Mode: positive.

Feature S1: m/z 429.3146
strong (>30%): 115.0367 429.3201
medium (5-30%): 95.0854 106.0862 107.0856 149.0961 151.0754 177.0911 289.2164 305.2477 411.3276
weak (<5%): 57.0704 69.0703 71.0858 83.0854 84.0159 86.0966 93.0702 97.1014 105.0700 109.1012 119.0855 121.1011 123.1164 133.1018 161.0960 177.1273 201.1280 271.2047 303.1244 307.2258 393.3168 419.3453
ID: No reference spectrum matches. Formula: undetermined. Small ions: 149.0961 C10H13O+, 121.1011 C9H13+, 119.0855 C9H11+, 109.1012 C8H13+, 107.0856 C8H11+, 106.0862 C4H12NO2+, 105.0700 C8H9+, 95.0854 C7H11+, 93.0702 C7H9+, 86.0966 C5H12N+, 83.0854 C6H11+, 71.0858 C5H11+, 69.0703 C5H9+, 57.0704 C4H9+. RT = 6.8 min

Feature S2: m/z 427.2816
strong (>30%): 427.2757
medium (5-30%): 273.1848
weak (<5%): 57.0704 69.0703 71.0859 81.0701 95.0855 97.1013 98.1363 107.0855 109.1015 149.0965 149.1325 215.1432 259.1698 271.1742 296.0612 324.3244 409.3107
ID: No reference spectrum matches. Ranked ion formulas (unconfirmed): C25H40NaO4+ (77% of fragment height). Small ions: 149.1325 C11H17+, 149.0965 C10H13O+, 109.1015 C8H13+, 107.0855 C8H11+, 97.1013 C7H13+, 95.0855 C7H11+, 81.0701 C6H9+, 71.0859 C5H11+, 69.0703 C5H9+, 57.0704 C4H9+. RT = 6.8 min

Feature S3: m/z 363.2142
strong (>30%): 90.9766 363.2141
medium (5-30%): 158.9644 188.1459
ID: Ion formula probably C19H32NaO5+. This ion alone may not settle the call. RT = 6.8 min

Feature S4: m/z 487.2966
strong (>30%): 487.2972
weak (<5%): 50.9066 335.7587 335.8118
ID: Ion formula probably C26H44N2NaO3S+. This ion alone may not settle the call. RT = 6.8 min

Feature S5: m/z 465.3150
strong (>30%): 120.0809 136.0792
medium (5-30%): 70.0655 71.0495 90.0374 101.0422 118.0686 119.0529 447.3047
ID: C26H45N2O3S+; most likely C26H44N2O3S as [M+H]+. No structure assigned. Class: Carboxylic acids and derivatives. Confidence 0.81. RT = 6.9 min.
Peak formulas, by exact mass: 70.0655: C4H8N+; 71.0495: C4H7O+; 90.0374: C3H8NS+; 101.0422: C5H9S+; 118.0686: C5H12NS+; 119.0529: C5H11OS+; 120.0809: C8H10N+; 136.0792: C5H14NOS+; 447.3047: C26H43N2O2S+ loss of H2O
Possible structures for C26H44N2O3S [M+H]+ (probability): 0.17 CCCCCCCCCCCC(=O)NC(Cc1ccccc1)C(=O)NC(CO)CCSC (in silico); 0.83 not listed

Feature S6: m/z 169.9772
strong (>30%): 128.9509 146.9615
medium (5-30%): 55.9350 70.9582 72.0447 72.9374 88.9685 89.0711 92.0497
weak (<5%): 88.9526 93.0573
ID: Likely inorganic or metal-containing ion. Confidence 0.80. RT = 6.9 min

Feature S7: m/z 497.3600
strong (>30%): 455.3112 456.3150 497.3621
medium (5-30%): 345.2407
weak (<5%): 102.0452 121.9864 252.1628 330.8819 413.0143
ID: Ion formula probably C30H50NaO4+. This scan alone may not settle the call. RT = 7.0 min

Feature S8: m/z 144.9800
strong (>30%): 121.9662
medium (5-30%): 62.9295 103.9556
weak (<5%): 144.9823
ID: Likely inorganic or metal-containing ion. This scan alone may not settle the call. Confidence 0.78. RT = 7.0 min

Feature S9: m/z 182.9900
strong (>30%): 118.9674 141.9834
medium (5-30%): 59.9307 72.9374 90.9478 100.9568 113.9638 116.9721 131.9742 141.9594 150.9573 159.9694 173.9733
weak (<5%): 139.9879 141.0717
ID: Likely inorganic or metal-containing ion. Confidence 0.80. RT = 7.1 min

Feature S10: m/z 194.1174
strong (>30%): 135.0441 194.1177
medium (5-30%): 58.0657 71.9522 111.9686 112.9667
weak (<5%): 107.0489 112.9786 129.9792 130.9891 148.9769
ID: C11H16NO2+; most likely C11H16NO2 as [M]+. No structure assigned. Confidence 0.81. RT = 7.1 min.
Peak formulas, by exact mass: 58.0657: C3H8N+; 107.0489: C7H7O+ loss of C4H9NO; 135.0441: C8H7O2+ loss of C3H9N; 194.1177: precursor
Possible structures for C11H16NO2 [M]+ (probability): 0.48 (4-carboxyphenyl)methyl-trimethylazanium, C[N+](C)(C)Cc1ccc(C(=O)O)cc1; 0.03 (3-carboxyphenyl)methyl-trimethylazanium, C[N+](C)(C)Cc1cccc(C(=O)O)c1; 0.49 not listed

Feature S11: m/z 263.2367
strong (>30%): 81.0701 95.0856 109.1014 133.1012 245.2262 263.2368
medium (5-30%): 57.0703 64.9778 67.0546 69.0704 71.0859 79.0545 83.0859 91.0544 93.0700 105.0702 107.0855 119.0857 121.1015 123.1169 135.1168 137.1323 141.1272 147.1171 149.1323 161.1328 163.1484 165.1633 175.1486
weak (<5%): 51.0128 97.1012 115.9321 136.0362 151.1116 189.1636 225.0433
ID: Ion formula C18H31O+; adduct and structure open. Class: Fatty Acyls. Confidence 1.00. RT = 7.2 min.
Peak formulas, by exact mass: 57.0703: C4H9+; 67.0546: C5H7+; 69.0704: C5H9+; 71.0859: C5H11+; 79.0545: C6H7+; 81.0701: C6H9+; 83.0859: C6H11+; 91.0544: C7H7+; 93.0700: C7H9+; 95.0856: C7H11+; 97.1012: C7H13+; 105.0702: C8H9+; 107.0855: C8H11+; 109.1014: C8H13+; 119.0857: C9H11+; 121.1015: C9H13+; 123.1169: C9H15+; 133.1012: C10H13+; 135.1168: C10H15+; 137.1323: C10H17+; 141.1272: C9H17O+; 147.1171: C11H15+; 149.1323: C11H17+; 151.1116: C10H15O+; 161.1328: C12H17+; 163.1484: C12H19+; 165.1633: C12H21+ loss of C6H10O; 175.1486: C13H19+ loss of C5H12O; 189.1636: C14H21+ loss of C4H10O; 245.2262: C18H29+ loss of H2O; 263.2368: precursor

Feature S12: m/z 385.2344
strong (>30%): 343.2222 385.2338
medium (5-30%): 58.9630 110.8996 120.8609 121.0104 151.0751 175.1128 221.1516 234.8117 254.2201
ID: Ion formula probably C22H34NaO4+. RT = 7.2 min

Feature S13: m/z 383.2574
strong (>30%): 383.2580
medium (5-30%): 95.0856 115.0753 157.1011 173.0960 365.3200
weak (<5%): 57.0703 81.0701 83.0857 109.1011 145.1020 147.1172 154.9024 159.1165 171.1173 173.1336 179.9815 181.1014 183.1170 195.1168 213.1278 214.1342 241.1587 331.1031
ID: Ion formula probably C25H35O3+. Confidence 0.80. RT = 7.2 min.
Peak formulas, by exact mass: 57.0703: C4H9+; 81.0701: C6H9+; 83.0857: C6H11+; 95.0856: C7H11+; 109.1011: C8H13+; 115.0753: C6H11O2+; 145.1020: C11H13+; 147.1172: C11H15+; 157.1011: C12H13+; 159.1165: C12H15+; 171.1173: C13H15+; 173.0960: C12H13O+; 173.1336: C13H17+; 181.1014: C14H13+; 183.1170: C14H15+; 195.1168: C15H15+; 213.1278: C15H17O+; 241.1587: C17H21O+; 383.2580: precursor
Possible structures for C25H34O3 [M+H]+ (probability): 0.11 CC(=C1C=CC(=O)O1)C1CCC2C3CC=C4CC(O)CCC4(C)C3CCC12C; 0.03 CC(C=CC=C(C)C=CC12OC1CC(O)CC2(C)C)=CC=CC=C(C)CC=O; 0.86 not listed

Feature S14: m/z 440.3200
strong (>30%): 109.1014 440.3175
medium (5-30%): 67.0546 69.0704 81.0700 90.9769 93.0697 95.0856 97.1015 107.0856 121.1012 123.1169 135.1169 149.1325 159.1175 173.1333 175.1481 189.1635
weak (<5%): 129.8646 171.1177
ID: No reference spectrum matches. Ranked ion formulas (unconfirmed): C25H46NO3S+ (85% of fragment height); C21H46NO8+ (85% of fragment height). Small ions: 173.1333 C13H17+, 159.1175 C12H15+, 149.1325 C11H17+, 135.1169 C10H15+, 123.1169 C9H15+, 121.1012 C9H13+, 109.1014 C8H13+, 107.0856 C8H11+, 97.1015 C7H13+, 95.0856 C7H11+, 93.0697 C7H9+, 81.0700 C6H9+, 69.0704 C5H9+, 67.0546 C5H7+. RT = 7.3 min

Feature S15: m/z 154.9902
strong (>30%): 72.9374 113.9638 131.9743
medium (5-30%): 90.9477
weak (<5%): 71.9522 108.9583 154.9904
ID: Likely inorganic or metal-containing ion. Confidence 0.80. RT = 7.3 min

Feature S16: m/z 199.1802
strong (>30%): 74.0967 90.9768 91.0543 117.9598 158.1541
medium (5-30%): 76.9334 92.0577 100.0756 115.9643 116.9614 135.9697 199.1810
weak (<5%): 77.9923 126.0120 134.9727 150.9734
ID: Ion formula probably C11H23N2O+. Class: Organic carbonic acids and derivatives. Confidence 0.61. RT = 7.3 min.
Peak formulas, by exact mass: 74.0967: C4H12N+; 91.0543: C7H7+; 100.0756: C5H10NO+ loss of C6H13N; 158.1541: C9H20NO+ loss of C2H3N; 199.1810: precursor

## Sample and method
Species: Rattus norvegicus
Instrument: Q Exactive
Preparation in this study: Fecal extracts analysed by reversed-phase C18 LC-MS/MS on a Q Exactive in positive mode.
Setting: normal light-dark cycle
Treatment: prebiotic diet
Material: feces
Study: ONR Primary - Rat - fecal
Repository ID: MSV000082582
